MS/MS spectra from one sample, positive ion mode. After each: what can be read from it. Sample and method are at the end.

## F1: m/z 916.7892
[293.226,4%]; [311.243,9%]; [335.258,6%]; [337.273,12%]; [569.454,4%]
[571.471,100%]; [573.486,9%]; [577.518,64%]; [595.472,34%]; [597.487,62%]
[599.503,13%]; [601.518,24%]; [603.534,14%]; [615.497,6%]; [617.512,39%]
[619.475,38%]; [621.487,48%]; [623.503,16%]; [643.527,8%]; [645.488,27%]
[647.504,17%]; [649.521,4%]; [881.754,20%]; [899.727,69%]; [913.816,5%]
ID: Likely formula C57H102O7 ([M+NH4]+, ion C57H106NO7+). Elutes at 578 s.

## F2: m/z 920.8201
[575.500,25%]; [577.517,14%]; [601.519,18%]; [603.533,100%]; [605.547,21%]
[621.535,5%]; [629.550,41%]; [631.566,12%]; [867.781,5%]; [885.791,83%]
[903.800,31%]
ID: Best ion formula, uncertain: C57H110NO7+. Elutes at 578 s.
Peaks: 575.500: C37H67O4+; 577.517: C37H69O4+; 603.533: C39H71O4+; 605.547: C39H73O4+; 631.566: C41H75O4+; 867.781: C57H103O5+ (loss of 2 H2O + NH3); 885.791: C57H105O6+ (loss of H2O + NH3); 903.800: C57H107O7+ (loss of NH3)

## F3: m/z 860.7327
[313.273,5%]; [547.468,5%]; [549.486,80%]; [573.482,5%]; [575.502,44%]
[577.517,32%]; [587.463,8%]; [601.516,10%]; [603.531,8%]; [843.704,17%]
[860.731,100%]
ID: Best ion formula, uncertain: C53H98NO7+. Elutes at 580 s.
Peaks: 313.273: C19H37O3+; 547.468: C35H63O4+; 549.486: C35H65O4+; 575.502: C37H67O4+; 577.517: C37H69O4+; 587.463: C37H63O5+; 601.516: C39H69O4+; 603.531: C39H71O4+; 843.704: C53H95O7+ (loss of NH3); 860.731: C53H98NO7+ (precursor)

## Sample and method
Source: Mus musculus
Material: liver
Method: QTOF positive mode
Genotype: knockout
Medium: high fat diet for 10 weeks
Data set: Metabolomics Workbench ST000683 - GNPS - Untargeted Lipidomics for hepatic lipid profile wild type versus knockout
Keywords: Metabolomics Workbench, ST000683, MS analysis
Repository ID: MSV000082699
